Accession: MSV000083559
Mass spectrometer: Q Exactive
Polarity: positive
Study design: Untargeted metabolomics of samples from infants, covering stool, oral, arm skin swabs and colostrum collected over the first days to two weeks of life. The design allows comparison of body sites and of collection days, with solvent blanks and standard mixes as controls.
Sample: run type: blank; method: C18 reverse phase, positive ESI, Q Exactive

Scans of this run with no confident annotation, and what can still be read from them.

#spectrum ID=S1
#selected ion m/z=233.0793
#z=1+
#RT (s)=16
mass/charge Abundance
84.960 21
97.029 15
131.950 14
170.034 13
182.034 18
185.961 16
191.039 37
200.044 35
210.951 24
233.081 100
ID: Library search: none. Formula: undetermined.

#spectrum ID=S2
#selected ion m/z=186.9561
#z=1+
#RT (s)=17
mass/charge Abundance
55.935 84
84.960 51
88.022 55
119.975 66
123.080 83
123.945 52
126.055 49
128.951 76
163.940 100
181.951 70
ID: Likely inorganic or metal-containing ion. Estimated probability 0.80.

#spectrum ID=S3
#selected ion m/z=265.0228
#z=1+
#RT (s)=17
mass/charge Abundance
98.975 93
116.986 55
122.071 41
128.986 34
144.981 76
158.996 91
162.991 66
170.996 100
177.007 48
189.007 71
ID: Likely calcium adduct ion: CaC7H13O8+. Estimated probability 0.97.

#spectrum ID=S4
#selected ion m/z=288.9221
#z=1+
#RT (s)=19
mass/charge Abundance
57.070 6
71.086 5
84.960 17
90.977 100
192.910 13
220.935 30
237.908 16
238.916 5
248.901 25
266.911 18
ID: Likely inorganic or metal-containing ion. Estimated probability 0.80.

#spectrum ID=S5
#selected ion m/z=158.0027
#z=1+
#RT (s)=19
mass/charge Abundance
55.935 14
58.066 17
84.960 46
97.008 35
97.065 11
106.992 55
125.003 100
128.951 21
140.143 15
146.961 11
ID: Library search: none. Formula: undetermined.

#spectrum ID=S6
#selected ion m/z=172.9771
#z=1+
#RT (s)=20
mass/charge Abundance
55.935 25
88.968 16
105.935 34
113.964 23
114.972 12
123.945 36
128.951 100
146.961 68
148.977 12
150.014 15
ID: Likely inorganic or metal-containing ion. Estimated probability 0.80.

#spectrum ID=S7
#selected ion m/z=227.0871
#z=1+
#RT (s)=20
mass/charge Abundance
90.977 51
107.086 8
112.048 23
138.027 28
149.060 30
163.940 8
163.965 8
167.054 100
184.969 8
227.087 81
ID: Likely metal adduct ion. Estimated probability 0.87.

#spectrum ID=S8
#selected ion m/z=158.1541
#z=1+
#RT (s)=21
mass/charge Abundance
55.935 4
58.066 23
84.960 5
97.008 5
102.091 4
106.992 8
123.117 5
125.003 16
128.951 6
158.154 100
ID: Likely formula C9H19NO ([M+H]+, ion C9H20NO+).

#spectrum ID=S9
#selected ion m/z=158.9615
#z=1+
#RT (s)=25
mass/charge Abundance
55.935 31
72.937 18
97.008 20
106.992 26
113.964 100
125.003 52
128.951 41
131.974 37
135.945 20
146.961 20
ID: Likely inorganic or metal-containing ion. Estimated probability 0.80.

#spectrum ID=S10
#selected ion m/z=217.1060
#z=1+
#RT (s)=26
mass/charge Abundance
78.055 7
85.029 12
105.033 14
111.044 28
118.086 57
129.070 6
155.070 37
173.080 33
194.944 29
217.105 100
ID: Ion formula probably C9H14N4NaO+. A better scan would help confirm this.

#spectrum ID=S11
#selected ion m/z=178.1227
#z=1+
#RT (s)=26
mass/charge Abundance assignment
58.066 18 C3H8N+
73.029 10
91.054 12 C7H7+ (C4H9NO lost)
105.034 13 C7H5O+ (C4H11N lost)
119.049 41 C8H7O+ (C3H9N lost)
128.951 21
135.945 8
146.961 15
153.956 7
178.123 100 precursor
ID: Likely formula C11H16NO ([M]+, ion C11H16NO+). Estimated probability 0.82.
Ranked candidates for C11H16NO [M]+: trimethyl(phenacyl)azanium, C[N+](C)(C)CC(=O)c1ccccc1 (0.52) | none of these (0.48)

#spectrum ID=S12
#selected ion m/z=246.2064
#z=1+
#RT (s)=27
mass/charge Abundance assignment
62.060 10 C2H8NO+
73.029 12 C3H5O2+
89.023 2
102.091 53 C5H12NO+
103.075 2
103.094 4
123.117 4 C9H15+
124.087 5
129.091 2 C7H13O2+
246.206 100 precursor
ID: [M+H]+ of C13H27NO3, probably CC1(C)CC(OCCO)CC(C)(C)N1CCO. Estimated probability 0.72.
Ranked candidates for C13H27NO3 [M+H]+: CC1(C)CC(OCCO)CC(C)(C)N1CCO (0.72) | 1,3-bis(2-hydroxyethyl)-2,2,6,6-tetramethylpiperidin-4-ol, CC1(C)CC(O)C(CCO)C(C)(C)N1CCO (0.03) | none of these (0.25)

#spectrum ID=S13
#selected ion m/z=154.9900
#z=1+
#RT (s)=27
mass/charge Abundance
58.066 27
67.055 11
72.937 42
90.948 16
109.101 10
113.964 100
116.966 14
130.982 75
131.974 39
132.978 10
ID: Likely inorganic or metal-containing ion. Estimated probability 0.80.

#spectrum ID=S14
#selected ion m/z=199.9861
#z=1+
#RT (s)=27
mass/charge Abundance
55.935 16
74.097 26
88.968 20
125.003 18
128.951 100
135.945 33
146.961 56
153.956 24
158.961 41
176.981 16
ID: Likely inorganic or metal-containing ion. Estimated probability 0.80.

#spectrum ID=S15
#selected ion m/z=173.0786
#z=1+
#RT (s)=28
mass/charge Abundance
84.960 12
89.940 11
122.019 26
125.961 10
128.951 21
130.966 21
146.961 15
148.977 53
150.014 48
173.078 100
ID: Ion formula probably C6H14NaO4+. A better scan would help confirm this. Some main peaks are unassigned, so the spectrum may be mixed.

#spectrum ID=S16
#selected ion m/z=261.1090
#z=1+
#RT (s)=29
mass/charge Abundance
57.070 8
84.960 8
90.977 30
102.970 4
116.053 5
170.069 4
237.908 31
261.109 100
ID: Ion formula C13H18NaO4+; adduct and structure open. Another ion of the same compound would help confirm this.

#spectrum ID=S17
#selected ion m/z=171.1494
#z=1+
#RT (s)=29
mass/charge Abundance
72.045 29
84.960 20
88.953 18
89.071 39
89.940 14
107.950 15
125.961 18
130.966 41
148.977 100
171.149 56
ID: Ion formula probably C9H19N2O+. Some main peaks are unassigned, so the spectrum may be mixed.

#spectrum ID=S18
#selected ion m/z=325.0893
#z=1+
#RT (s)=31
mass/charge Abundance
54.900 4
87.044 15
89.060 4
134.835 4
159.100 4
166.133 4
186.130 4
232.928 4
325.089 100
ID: Ion formula probably C13H18NaO8+. A better scan would help confirm this.

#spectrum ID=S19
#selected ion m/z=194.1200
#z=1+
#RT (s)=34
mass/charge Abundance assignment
58.066 21 C3H8N+
89.060 78
121.101 6 C9H13+ (C2H3NO2 lost)
133.086 15
135.044 53 C8H7O2+ (C3H9N lost)
141.970 6
142.978 6
170.973 16
177.163 7
194.117 100 precursor
ID: Likely formula C11H15NO2 ([M+H]+, ion C11H16NO2+). Estimated probability 0.87.

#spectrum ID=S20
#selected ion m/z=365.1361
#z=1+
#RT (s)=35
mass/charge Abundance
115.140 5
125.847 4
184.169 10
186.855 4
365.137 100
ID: Ion formula probably C20H22NaO5+. A better scan would help confirm this.

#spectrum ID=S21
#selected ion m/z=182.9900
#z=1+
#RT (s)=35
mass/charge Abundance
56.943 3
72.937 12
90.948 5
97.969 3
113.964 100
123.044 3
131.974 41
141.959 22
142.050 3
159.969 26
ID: Likely inorganic or metal-containing ion. A better scan would help confirm this. Estimated probability 0.78.

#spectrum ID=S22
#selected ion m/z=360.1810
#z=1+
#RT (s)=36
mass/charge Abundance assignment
57.086 2
58.903 2
105.034 42 C7H5O+
141.927 2
149.060 26 C9H9O2+
163.075 100 C10H11O2+
164.079 12
193.004 2
206.929 3
270.831 2
ID: [M+NH4]+ of C20H22O5; best candidate, uncertain: Di(propylene glycol) dibenzoate, CC(COCC(C)OC(=O)c1ccccc1)OC(=O)c1ccccc1. Estimated probability 0.61.
Ranked candidates for C20H22O5 [M+NH4]+: Di(propylene glycol) dibenzoate, CC(COCC(C)OC(=O)c1ccccc1)OC(=O)c1ccccc1 (0.61) | 2-(2-benzoyloxypropoxy)propyl benzoate, CC(COC(=O)c1ccccc1)OCC(C)OC(=O)c1ccccc1 (0.14) | 2-(1-benzoyloxypropan-2-yloxy)propyl benzoate, CC(COC(=O)c1ccccc1)OC(C)COC(=O)c1ccccc1 (0.06) | 3-(3-benzoyloxypropoxy)propyl benzoate, O=C(OCCCOCCCOC(=O)c1ccccc1)c1ccccc1 (0.04) | none of these (0.15)

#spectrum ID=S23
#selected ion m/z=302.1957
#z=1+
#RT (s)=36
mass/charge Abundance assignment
57.070 2
84.081 3
85.065 6 C5H9O+
102.091 3
123.117 4 C9H15+
145.050 18 C6H9O4+ from *CCOC(=O)CCC(=O)O
162.076 26 C6H12NO4+
202.107 86 C9H16NO4+
203.111 9
302.196 100 precursor
ID: [M+H]+ of C15H27NO5, probably CC1(C)CC(O)CC(C)(C)N1CCOC(=O)CCC(=O)O. Estimated probability 0.73.
Ranked candidates for C15H27NO5 [M+H]+: CC1(C)CC(O)CC(C)(C)N1CCOC(=O)CCC(=O)O (0.73) | none of these (0.27)

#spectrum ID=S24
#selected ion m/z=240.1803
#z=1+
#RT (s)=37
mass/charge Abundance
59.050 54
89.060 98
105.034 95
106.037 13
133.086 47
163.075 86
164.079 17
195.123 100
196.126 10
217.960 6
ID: Ion formula C10H26NO5+; adduct and structure open. A better scan would help confirm this.

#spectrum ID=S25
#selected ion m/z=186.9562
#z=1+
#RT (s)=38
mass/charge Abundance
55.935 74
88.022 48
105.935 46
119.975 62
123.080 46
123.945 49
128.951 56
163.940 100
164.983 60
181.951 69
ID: Likely inorganic or metal-containing ion. Estimated probability 0.80.

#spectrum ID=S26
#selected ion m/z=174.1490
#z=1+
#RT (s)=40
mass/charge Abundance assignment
67.055 3 C5H7+
74.060 54 C3H8NO+
87.044 12 C4H7O2+ (C5H13N lost)
118.086 7 C5H12NO2+ (C4H8 lost)
122.019 12
123.117 7
126.955 4
132.004 6
150.014 25
174.149 100 precursor
ID: [M+H]+ of C9H19NO2; probably CC1(C)CC(O)CC(C)(C)N1O or a near isomer. Estimated probability 0.78.
Ranked candidates for C9H19NO2 [M+H]+: CC1(C)CC(O)CC(C)(C)N1O (0.47) | (2,2,5,5-tetramethyl-1-oxidopyrrolidin-1-ium-3-yl)methanol, CC1(C)CC(CO)C(C)(C)[NH+]1[O-] (0.04) | none of these (0.49)

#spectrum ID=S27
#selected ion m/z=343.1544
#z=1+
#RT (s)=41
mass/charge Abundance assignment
89.060 2
105.034 65 C7H5O+
106.037 4
163.075 100 C10H11O2+
164.079 11
ID: [M+H]+ of C20H22O5; best candidate, uncertain: Di(propylene glycol) dibenzoate, CC(COCC(C)OC(=O)c1ccccc1)OC(=O)c1ccccc1. Class: Benzene and substituted derivatives. Estimated probability 0.61.
Ranked candidates for C20H22O5 [M+H]+: Di(propylene glycol) dibenzoate, CC(COCC(C)OC(=O)c1ccccc1)OC(=O)c1ccccc1 (0.61) | 2-(2-benzoyloxypropoxy)propyl benzoate, CC(COC(=O)c1ccccc1)OCC(C)OC(=O)c1ccccc1 (0.11) | 3-(3-benzoyloxypropoxy)propyl benzoate, O=C(OCCCOCCCOC(=O)c1ccccc1)c1ccccc1 (0.10) | 2-(1-benzoyloxypropan-2-yloxy)propyl benzoate, CC(COC(=O)c1ccccc1)OC(C)COC(=O)c1ccccc1 (0.09) | none of these (0.09)

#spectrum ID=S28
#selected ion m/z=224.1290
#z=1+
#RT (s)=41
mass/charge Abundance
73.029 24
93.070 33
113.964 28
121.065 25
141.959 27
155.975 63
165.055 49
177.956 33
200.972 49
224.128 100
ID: Ion formula C12H18NO3+; adduct and structure open. A better scan would help confirm this. Some main peaks are unassigned, so the spectrum may be mixed.

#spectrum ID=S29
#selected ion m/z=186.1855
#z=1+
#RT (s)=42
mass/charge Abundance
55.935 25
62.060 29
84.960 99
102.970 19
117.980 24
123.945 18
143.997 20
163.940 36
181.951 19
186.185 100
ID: Ion formula probably C11H24NO+. A better scan would help confirm this. Some main peaks are unassigned, so the spectrum may be mixed.

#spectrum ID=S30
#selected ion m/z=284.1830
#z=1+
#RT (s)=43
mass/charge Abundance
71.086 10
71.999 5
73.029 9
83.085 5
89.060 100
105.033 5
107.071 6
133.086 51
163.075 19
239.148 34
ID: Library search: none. Formula: undetermined. Fragments with one fitting formula: 107.071 C4H11O3+, 89.060 C4H9O2+, 83.085 C6H11+, 73.029 C3H5O2+, 71.086 C5H11+. Possible markers: 89.060 (polyethylene glycol unit).
